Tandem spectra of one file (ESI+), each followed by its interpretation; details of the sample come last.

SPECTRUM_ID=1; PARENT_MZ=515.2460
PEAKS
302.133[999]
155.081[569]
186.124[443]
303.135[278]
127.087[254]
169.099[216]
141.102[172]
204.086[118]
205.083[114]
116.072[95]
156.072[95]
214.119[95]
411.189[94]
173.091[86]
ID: Ion C21H35N6O9+, likely [M+H]+ of C21H34N6O9; structure open. This scan alone may not settle the call. Observed at 58 s.
Ranked candidates for C21H34N6O9 [M+H]+: CC(C)C(NC(=O)C(N)CC(N)=O)C(=O)N1CCCC1C(=O)NCC(=O)NC(CCC(=O)O)C(=O)O (in silico), p=19%; not listed, p=81%
Annotated peaks: m/z 214.119 C9H16N3O3+; m/z 186.124 C8H16N3O2+; m/z 155.081 C7H11N2O2+; m/z 141.102 C7H13N2O+; m/z 127.087 C6H11N2O+

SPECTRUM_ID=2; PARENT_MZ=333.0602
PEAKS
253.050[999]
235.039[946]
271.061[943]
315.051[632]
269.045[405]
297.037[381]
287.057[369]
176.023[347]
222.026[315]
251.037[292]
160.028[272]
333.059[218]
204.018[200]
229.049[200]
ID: Losses from the precursor: H2O to 315.051, CH2O2 + H2O to 269.045, C5H7NO3 to 204.018. Formula: undetermined. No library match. Observed at 27 s.

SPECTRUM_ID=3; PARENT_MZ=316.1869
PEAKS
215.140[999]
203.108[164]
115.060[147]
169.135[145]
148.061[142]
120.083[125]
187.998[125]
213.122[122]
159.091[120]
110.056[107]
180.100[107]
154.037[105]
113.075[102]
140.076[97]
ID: Ion formula probably C14H26N3O5+. Observed at 46 s.
Annotated peaks: m/z 215.140 C10H19N2O3+; m/z 203.108 C13H15O2+; m/z 169.135 C9H17N2O+; m/z 154.037 C6H6N2O3+•; m/z 148.061 C5H10NO4+

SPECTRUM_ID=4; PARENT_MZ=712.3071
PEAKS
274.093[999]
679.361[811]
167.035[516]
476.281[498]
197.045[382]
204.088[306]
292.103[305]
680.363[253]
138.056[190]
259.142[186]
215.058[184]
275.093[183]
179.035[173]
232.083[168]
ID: Low-mass fragments fit 138.056 C7H8NO2+. Formula: undetermined. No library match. Observed at 51 s.

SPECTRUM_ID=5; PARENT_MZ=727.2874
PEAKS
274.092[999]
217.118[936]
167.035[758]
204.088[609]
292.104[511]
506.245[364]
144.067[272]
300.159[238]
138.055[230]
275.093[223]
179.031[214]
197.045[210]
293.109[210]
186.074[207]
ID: Low-mass fragments fit 144.067 C6H10NO3+. Formula: undetermined. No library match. Observed at 39 s.

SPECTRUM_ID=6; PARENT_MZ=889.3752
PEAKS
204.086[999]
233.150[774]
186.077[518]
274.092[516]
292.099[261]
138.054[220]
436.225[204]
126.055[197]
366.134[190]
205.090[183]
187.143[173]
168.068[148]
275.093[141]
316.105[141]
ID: Ion formula probably C35H61N4O22+. Observed at 72 s.
Annotated peaks: m/z 316.105 C13H18NO8+; m/z 292.099 C6H18N3O10+; m/z 274.092 C11H16NO7+; m/z 233.150 C10H21N2O4+; m/z 204.086 C8H14NO5+; m/z 187.143 C9H19N2O2+; m/z 186.077 C8H12NO4+; m/z 168.068 C11H8N2+•; m/z 138.054 C7H8NO2+; m/z 126.055 C6H8NO2+

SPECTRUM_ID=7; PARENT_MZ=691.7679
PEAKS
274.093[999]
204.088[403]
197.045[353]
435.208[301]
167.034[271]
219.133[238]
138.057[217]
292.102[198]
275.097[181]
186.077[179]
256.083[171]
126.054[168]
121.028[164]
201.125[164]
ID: Formula: undetermined. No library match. Observed at 55 s.

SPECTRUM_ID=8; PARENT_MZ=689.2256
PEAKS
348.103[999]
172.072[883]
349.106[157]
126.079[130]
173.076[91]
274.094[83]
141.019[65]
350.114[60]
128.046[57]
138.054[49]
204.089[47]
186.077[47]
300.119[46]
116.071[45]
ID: Ion formula probably C25H41N2O20+. This scan alone may not settle the call. Observed at 50 s.
Annotated peaks: m/z 348.103 C24H14NO2+; m/z 186.077 C8H12NO4+; m/z 141.019 C6H5O4+; m/z 116.071 C5H10NO2+

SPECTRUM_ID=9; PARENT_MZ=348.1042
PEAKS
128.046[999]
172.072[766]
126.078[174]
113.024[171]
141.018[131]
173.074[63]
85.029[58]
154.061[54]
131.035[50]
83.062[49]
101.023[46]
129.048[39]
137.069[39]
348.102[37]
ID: Likely Cc1ncc([N+](=O)[O-])n1CCOC1OC(C(=O)O)C(O)C(O)C1O or a close isomer (C12H17N3O9, [M+H]+). Observed at 38 s.
Ranked candidates for C12H17N3O9 [M+H]+: Cc1ncc([N+](=O)[O-])n1CCOC1OC(C(=O)O)C(O)C(O)C1O, p=77%; not listed, p=23%
Annotated peaks: m/z 348.102 C12H18N3O9+ (precursor); m/z 172.072 C6H10N3O3+; m/z 154.061 C6H8N3O2+; m/z 141.018 C6H5O4+; m/z 128.046 C4H6N3O2+; m/z 113.024 C5H5O3+; m/z 101.023 C4H5O3+; m/z 85.029 C4H5O2+

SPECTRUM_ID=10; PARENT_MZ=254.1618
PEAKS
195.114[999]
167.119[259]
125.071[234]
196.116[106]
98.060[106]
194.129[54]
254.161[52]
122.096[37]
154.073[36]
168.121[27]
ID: Tentatively Verpacamide A, NC(N)=NCCCC1NC(=O)C2CCCN2C1=O or a related isomer (C11H19N5O2, [M+H]+). Likely class: Carboxylic acids and derivatives. Observed at 38 s.
Ranked candidates for C11H19N5O2 [M+H]+: Verpacamide A, NC(N)=NCCCC1NC(=O)C2CCCN2C1=O, p=68%; not listed, p=32%
Annotated peaks: m/z 254.161 C11H20N5O2+ (precursor); m/z 195.114 C10H15N2O2+; m/z 194.129 C10H16N3O+; m/z 167.119 C9H15N2O+; m/z 125.071 C6H9N2O+; m/z 98.060 C5H8NO+

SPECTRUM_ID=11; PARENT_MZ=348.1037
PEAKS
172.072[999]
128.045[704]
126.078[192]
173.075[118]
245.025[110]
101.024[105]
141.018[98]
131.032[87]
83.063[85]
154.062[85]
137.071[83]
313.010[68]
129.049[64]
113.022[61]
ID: Likely Cc1ncc([N+](=O)[O-])n1CCOC1OC(C(=O)O)C(O)C(O)C1O or a close isomer (C12H17N3O9, [M+H]+). Observed at 30 s.
Ranked candidates for C12H17N3O9 [M+H]+: Cc1ncc([N+](=O)[O-])n1CCOC1OC(C(=O)O)C(O)C(O)C1O, p=74%; not listed, p=26%
Annotated peaks: m/z 172.072 C6H10N3O3+; m/z 141.018 C6H5O4+; m/z 137.071 C7H9N2O+; m/z 128.045 C4H6N3O2+; m/z 101.024 C4H5O3+

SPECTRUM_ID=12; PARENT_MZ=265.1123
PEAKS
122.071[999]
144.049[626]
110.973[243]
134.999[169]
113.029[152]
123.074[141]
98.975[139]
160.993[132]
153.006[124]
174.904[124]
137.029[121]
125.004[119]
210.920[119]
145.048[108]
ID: Ion formula probably C12H17N4OS+. Likely class: Diazines. Observed at 20 s.
Annotated peaks: m/z 144.049 C6H10NOS+; m/z 137.029 C7H7NS+•; m/z 125.004 C4H3N3S+•; m/z 122.071 C6H8N3+

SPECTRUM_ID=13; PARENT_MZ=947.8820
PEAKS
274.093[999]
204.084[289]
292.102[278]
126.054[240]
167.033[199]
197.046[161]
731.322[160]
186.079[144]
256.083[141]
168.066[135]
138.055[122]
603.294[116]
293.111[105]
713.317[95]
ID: Low-mass fragments fit 168.066 C8H10NO3+, 138.055 C7H8NO2+. Formula: undetermined. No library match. Observed at 71 s.

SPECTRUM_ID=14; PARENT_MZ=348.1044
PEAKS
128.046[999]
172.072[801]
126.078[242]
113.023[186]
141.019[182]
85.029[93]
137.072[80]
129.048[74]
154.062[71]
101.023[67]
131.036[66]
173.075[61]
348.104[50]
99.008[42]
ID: Likely Cc1ncc([N+](=O)[O-])n1CCOC1OC(C(=O)O)C(O)C(O)C1O or a close isomer (C12H17N3O9, [M+H]+). Observed at 39 s.
Ranked candidates for C12H17N3O9 [M+H]+: Cc1ncc([N+](=O)[O-])n1CCOC1OC(C(=O)O)C(O)C(O)C1O, p=77%; not listed, p=23%
Annotated peaks: m/z 348.104 C12H18N3O9+ (precursor); m/z 172.072 C6H10N3O3+; m/z 141.019 C6H5O4+; m/z 137.072 C7H9N2O+; m/z 128.046 C4H6N3O2+; m/z 113.023 C5H5O3+; m/z 101.023 C4H5O3+; m/z 99.008 C4H3O3+; m/z 85.029 C4H5O2+

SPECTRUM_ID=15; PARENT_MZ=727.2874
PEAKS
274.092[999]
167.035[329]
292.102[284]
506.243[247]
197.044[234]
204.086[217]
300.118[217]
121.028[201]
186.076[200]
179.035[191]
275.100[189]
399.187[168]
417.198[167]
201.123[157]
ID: Candidate ion formulas, none certain: C28H47N4O18+ (score 0.58, explains 100%). The first would be C28H46N4O18 as [M+H]+. Under C28H47N4O18+: fragments: 506.243 C19H40NO14+, 300.118 C12H18N3O6+, 275.100 C9H15N4O6+, 274.092 C11H16NO7+, 204.086 C8H14NO5+, 201.123 C9H17N2O3+, 197.044 C9H9O5+, 186.076 C8H12NO4+, 121.028 C7H5O2+. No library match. Observed at 45 s.

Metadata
Sample origin: Mus musculus
MS platform: impact
Study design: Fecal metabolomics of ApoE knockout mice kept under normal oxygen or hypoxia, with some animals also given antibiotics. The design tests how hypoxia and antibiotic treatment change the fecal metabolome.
Genotype: ApoE knockout
Material: feces
Study: ApoE-Knockout Mice Hypoxia Antibiotics
Tags: Fecal, Mouse, Hypoxia
